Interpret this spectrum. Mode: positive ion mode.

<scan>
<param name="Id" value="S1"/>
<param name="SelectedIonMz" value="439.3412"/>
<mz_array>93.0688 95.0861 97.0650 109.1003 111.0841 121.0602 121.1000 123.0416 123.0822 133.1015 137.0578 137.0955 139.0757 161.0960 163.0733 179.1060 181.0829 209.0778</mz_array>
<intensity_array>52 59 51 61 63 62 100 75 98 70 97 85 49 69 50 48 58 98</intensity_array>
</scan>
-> Ion formula probably C26H47O5+. Some main peaks are unassigned, so the spectrum may be mixed. Observed at 5.6 min.

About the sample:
Organism: Curreya grandicipis
MS platform: impact HD
Preparation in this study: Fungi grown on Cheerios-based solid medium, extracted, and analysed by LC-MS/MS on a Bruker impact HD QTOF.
Material: fungal culture extract
Medium: Cheerios-based medium
Data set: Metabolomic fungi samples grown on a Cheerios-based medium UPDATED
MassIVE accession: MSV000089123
